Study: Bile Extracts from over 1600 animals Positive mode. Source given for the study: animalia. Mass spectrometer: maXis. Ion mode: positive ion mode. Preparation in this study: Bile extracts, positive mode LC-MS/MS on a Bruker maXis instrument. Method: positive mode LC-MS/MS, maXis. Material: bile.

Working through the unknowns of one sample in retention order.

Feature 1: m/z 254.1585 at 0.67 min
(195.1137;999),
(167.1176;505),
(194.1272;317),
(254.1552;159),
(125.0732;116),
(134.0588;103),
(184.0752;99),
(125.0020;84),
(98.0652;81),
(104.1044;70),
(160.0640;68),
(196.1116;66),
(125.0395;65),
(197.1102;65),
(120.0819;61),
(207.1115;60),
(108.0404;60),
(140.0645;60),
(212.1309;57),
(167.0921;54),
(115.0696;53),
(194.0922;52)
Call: Tentative composition C11H20N5O2+. This scan alone may not settle the call.

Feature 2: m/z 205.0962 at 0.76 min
(146.0593;999) <C9H8NO+>,
(118.0638;940) <C8H8N+>,
(144.0774;545),
(143.0724;446),
(132.0825;338),
(170.0539;305),
(130.0648;297) <C9H8N+>,
(115.0537;267) <C9H7+>,
(188.0649;212),
(147.0498;172),
(117.0568;163),
(142.0611;150),
(107.0469;128),
(160.0588;112),
(132.0602;110),
(104.0481;102) <C7H6N+>,
(119.0621;100),
(171.0661;96),
(159.0941;82),
(131.0509;76),
(145.0814;69),
(159.1190;65)
Call: Tentative composition C11H13N2O2+. This scan alone may not settle the call. (p = 0.90).
Candidates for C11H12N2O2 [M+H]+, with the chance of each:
Tryptophan, NC(Cc1c[nH]c2ccccc12)C(=O)O, p=19%
not listed, p=81%

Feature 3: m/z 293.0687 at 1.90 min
(134.0574;999),
(198.0187;335),
(136.0735;288),
(227.0887;216),
(185.0778;204),
(135.0662;202) <C6H7N4+>,
(108.0403;176),
(121.0605;107),
(199.1152;104),
(186.0614;101),
(111.0442;91) <C6H7O2+>,
(199.0348;87),
(162.0645;83) <C8H8N3O+>,
(273.1285;79),
(114.0889;78),
(185.0592;78),
(152.0680;75),
(176.0121;75) <C4H6N3O3S+>,
(158.0051;67),
(164.0699;67) <C9H10NO2+>,
(229.0557;67),
(228.0740;65) <C12H10N3O2+>
Call: [M+H]+ of C12H12N4O3S, probably N4-Acetylsulfadiazine, CC(=O)Nc1ccc(S(=O)(=O)Nc2ncccn2)cc1. Likely class: Benzene and substituted derivatives. (p = 0.84).
Candidates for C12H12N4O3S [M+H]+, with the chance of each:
N4-Acetylsulfadiazine, CC(=O)Nc1ccc(S(=O)(=O)Nc2ncccn2)cc1, p=84%
N-[4-(pyrazin-2-ylsulfamoyl)phenyl]acetamide, CC(=O)Nc1ccc(S(=O)(=O)Nc2cnccn2)cc1, p=13%
not listed, p=3%

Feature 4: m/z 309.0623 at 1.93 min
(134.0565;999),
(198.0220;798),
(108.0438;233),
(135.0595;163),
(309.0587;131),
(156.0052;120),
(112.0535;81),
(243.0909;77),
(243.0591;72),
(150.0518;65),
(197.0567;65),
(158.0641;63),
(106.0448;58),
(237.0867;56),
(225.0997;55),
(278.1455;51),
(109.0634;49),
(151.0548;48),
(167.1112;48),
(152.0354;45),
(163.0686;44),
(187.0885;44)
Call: C12H13N4O4S+; most likely C12H12N4O4S as [M+H]+. No structure assigned.

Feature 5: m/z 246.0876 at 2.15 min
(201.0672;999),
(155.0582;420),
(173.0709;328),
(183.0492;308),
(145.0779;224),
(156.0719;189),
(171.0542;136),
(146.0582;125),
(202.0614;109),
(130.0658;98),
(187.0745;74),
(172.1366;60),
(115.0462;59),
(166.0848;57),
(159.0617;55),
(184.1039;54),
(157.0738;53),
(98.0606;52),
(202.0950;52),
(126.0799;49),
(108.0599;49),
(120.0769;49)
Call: Composition C12H12N3O3+; not identified further. This scan alone may not settle the call.

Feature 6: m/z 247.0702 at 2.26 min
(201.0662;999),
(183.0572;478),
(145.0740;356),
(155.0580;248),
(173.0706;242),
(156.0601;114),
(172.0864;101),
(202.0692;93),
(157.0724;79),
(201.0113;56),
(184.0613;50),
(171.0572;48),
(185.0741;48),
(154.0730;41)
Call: Tentative composition C10H12N2NaO4+. This ion alone may not settle the call.

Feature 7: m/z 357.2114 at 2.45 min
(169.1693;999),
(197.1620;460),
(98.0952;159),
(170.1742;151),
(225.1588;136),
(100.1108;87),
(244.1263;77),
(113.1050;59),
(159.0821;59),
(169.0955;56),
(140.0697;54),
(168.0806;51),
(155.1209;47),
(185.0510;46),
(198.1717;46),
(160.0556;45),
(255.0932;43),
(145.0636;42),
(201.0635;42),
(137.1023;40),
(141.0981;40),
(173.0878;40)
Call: Fragments with one fitting formula: 169.1693 C10H21N2+, 100.1108 C6H14N+, 98.0952 C6H12N+.

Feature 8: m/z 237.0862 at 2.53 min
(146.0577;999),
(147.0606;208),
(174.0518;197),
(132.0462;135),
(120.0424;101) <C7H6NO+>,
(99.0083;86) <C4H3O3+>,
(118.0635;84) <C8H8N+>,
(123.0888;78),
(134.0619;66),
(130.0626;58),
(132.0224;51),
(150.0563;46),
(128.0504;44),
(105.0673;40)
Call: C11H13N2O4+; most likely C11H12N2O4 as [M+H]+. No structure assigned. (p = 0.80).
Candidates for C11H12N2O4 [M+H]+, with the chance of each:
Formylkynurenine, NC(CC(=O)c1ccccc1NC=O)C(=O)O, p=38%
4-(2-aminophenyl)-2-formamido-4-oxobutanoic acid, Nc1ccccc1C(=O)CC(NC=O)C(=O)O, p=4%
not listed, p=58%

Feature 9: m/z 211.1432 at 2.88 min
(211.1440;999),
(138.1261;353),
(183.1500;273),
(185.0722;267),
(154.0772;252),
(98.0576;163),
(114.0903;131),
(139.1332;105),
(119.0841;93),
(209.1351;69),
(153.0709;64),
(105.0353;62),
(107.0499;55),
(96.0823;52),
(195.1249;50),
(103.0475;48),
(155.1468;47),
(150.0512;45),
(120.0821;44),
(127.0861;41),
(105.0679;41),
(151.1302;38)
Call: Tentatively Cyclo(proline-leucine), CC(C)CC1NC(=O)C2CCCN2C1=O or a related isomer (C11H18N2O2, [M+H]+).

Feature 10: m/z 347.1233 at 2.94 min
(241.0965;999) <C14H13N2O2+>,
(287.1028;591) <C15H15N2O4+>,
(301.1183;493) <C16H17N2O4+>,
(226.0872;439),
(319.1221;380),
(227.0789;339) <C13H11N2O2+>,
(259.1037;305),
(166.0529;301),
(268.0989;289),
(198.0950;266),
(269.0860;263),
(255.1143;257),
(240.0955;254),
(283.1038;244),
(138.0559;217),
(242.1018;213),
(164.0736;210),
(258.1104;202) <C15H16NO3+>,
(286.1042;197) <C16H16NO4+>,
(260.1115;187),
(215.0844;181),
(120.0435;176) <C7H6NO+>
Call: Tentative composition C17H19N2O6+. (p = 0.77)

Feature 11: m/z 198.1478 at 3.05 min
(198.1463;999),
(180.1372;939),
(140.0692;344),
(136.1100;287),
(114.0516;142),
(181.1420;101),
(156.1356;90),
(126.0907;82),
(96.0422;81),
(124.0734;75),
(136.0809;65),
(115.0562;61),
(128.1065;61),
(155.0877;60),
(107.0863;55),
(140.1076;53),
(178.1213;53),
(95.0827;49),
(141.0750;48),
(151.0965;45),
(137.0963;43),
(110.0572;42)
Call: Losses from the precursor: H2O to 180.1372. Formula candidates: C11H20NO2+ (score 0.92, explains 54%). Under C11H20NO2+: peaks explained: 180.1372 C11H18NO+, 140.1076 C8H14NO+, 140.0692 C7H10NO2+, 137.0963 C9H13O+, 136.1100 C9H14N+, 128.1065 C7H14NO+, 126.0907 C7H12NO+, 107.0863 C8H11+.

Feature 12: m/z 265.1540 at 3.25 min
(120.0782;999),
(103.0527;220) <C8H7+>,
(191.0715;185),
(163.0771;107),
(121.0690;101),
(121.0813;100),
(173.0728;75),
(151.1205;71),
(177.1136;62),
(203.0888;62),
(143.0795;59) <C6H11N2O2+>,
(146.0642;53),
(164.1031;52),
(222.1442;50),
(137.1027;47),
(176.1222;45),
(180.0825;45),
(190.0942;45),
(131.0452;44) <C4H7N2O3+>,
(148.0711;40),
(249.1437;40)
Call: C14H21N2O3+; most likely C14H20N2O3 as [M+H]+. No structure assigned. Likely class: Carboxylic acids and derivatives. (p = 0.82)

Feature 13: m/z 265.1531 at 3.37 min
(120.0791;999) <C8H10N+>,
(136.0721;281),
(103.0502;206) <C3H7N2O2+>,
(119.0456;169) <C3H7N2O3+>,
(135.0760;168) <C4H11N2O3+>,
(165.0553;146),
(146.0518;117),
(191.0684;109) <C11H11O3+>,
(195.0902;99) <C13H11N2+>,
(108.0456;98),
(112.0362;93),
(131.0277;91),
(168.0683;89),
(188.1079;89),
(117.0723;88),
(176.1015;84),
(205.0780;79),
(163.0261;75),
(123.0455;71),
(188.0564;69),
(177.1000;68) <C10H13N2O+>,
(205.1249;67)
Call: C14H21N2O3+; most likely C14H20N2O3 as [M+H]+. No structure assigned. Likely class: Carboxylic acids and derivatives. This scan alone may not settle the call. (p = 0.85)

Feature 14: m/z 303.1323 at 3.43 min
(257.1322;999),
(255.1105;971) <C15H15N2O2+>,
(256.0945;850) <C15H14NO3+>,
(241.0956;816) <C14H13N2O2+>,
(227.1164;784) <C14H15N2O+>,
(243.1119;776) <C14H15N2O2+>,
(258.1095;736) <C15H16NO3+>,
(228.0947;608),
(215.0806;562) <C12H11N2O2+>,
(285.1234;473) <C16H17N2O3+>,
(242.0980;421),
(240.0937;393),
(213.1064;364),
(200.0916;356) <C9H14NO4+>,
(229.1295;331),
(210.0912;322) <C14H12NO+>,
(186.0882;307),
(229.1015;277),
(212.0950;254),
(227.0781;244) <C13H11N2O2+>,
(226.0795;234),
(214.1173;224)
Call: C16H19N2O4+; most likely C16H18N2O4 as [M+H]+. No structure assigned. This scan alone may not settle the call. (p = 0.73).
Candidates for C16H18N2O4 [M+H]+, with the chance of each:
C=CC1=C(C)C(=CC2=C(C)C(CCC(=O)O)C(=O)N2)NC1=O, p=15%
C=CC1=C(C)C(=O)NC1=CC1=C(C)C(CCC(=O)O)C(=O)N1, p=10%
CC1CN1C1=CC(=O)c2c(c(CO)c(C=CCO)n2C)C1=O, p=4%
not listed, p=71%

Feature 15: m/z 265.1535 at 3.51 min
(120.0789;999) <C8H10N+>,
(204.1365;225) <C13H18NO+>,
(166.0871;119),
(240.1137;93),
(121.0832;91),
(176.1435;73) <C12H18N+>,
(146.0975;66),
(133.1029;64),
(206.1102;63),
(169.0752;54) <C11H9N2+>,
(234.0733;53),
(183.0680;51),
(189.0542;51),
(205.1441;50),
(138.0547;49) <C7H8NO2+>,
(103.0430;49),
(147.1057;49),
(243.0914;49),
(134.0576;47),
(135.0021;47),
(153.0618;47),
(105.0666;46) <C3H9N2O2+>
Call: Tentative composition C14H21N2O3+. Likely class: Carboxylic acids and derivatives. (p = 0.61)

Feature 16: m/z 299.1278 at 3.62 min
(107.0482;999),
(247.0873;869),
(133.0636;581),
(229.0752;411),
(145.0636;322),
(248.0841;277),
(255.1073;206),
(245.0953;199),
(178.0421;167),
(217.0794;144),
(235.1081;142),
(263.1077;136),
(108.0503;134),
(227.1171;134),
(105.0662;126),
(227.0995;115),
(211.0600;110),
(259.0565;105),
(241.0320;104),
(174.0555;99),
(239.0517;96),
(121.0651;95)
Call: C18H19O4+; most likely C18H18O4 as [M+H]+. No structure assigned.

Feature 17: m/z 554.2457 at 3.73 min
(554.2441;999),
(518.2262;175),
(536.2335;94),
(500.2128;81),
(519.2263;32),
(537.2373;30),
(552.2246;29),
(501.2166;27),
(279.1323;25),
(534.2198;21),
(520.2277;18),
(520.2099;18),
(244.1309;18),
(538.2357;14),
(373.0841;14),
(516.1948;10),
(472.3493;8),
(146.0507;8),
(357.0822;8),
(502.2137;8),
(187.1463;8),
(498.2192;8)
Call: Losses from the precursor: H2O to 536.2335, 2 H2O to 518.2262, 3 H2O to 500.2128. Formula candidates: C30H34F2N3O5+ (score 0.15, explains 83%).

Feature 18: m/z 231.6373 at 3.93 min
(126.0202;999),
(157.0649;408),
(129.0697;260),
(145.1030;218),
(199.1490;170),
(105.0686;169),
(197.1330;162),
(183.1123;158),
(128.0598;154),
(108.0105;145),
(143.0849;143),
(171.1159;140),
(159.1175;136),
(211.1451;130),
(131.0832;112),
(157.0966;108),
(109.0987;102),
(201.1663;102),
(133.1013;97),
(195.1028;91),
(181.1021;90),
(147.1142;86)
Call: Not annotated.

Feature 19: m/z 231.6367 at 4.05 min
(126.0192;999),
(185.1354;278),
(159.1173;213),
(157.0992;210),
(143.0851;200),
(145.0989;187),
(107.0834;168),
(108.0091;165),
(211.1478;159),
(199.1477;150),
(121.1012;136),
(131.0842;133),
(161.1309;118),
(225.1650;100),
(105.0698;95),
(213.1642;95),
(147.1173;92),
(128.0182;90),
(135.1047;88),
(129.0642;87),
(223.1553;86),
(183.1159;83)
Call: Unassigned.

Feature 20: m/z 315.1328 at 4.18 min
(255.1133;999) <C15H15N2O2+>,
(227.1181;926) <C14H15N2O+>,
(241.0970;622) <C14H13N2O2+>,
(240.0896;579),
(226.0718;488),
(257.1294;284) <C15H17N2O2+>,
(213.1030;254) <C13H13N2O+>,
(212.0982;199),
(198.0797;162),
(242.0970;155),
(229.0983;154),
(229.1316;150) <C14H17N2O+>,
(256.1129;142),
(227.0839;139),
(184.1081;132),
(225.0700;121),
(120.0420;108),
(199.1156;101),
(213.0705;99),
(210.0851;99),
(209.1607;98),
(185.1059;96) <C12H13N2+>
Call: C17H19N2O4+; most likely C17H18N2O4 as [M+H]+. No structure assigned. (p = 0.84).
Candidates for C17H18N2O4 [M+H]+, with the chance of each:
DMCM, CCc1c(C(=O)OC)ncc2[nH]c3cc(OC)c(OC)cc3c12, p=28%
CC(=O)OC1CCn2c3c(c(C)c21)C(=O)C(N1CC1)=C(C)C3=O, p=3%
not listed, p=69%

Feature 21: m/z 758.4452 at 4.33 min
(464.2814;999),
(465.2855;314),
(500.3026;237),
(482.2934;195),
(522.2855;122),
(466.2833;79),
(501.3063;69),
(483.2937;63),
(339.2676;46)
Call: Formula candidates: C42H64NO11+ (score 0.20, explains 95%).

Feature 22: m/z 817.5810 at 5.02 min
(367.2428;999),
(472.3007;324),
(368.2451;216),
(473.3018;107),
(414.2978;100),
(415.3013;85) <C23H43O6+>,
(472.2469;66),
(364.2252;48),
(365.2231;45) <C28H29+>
Call: Tentative composition C48H81O10+. This scan alone may not settle the call. (p = 0.78)
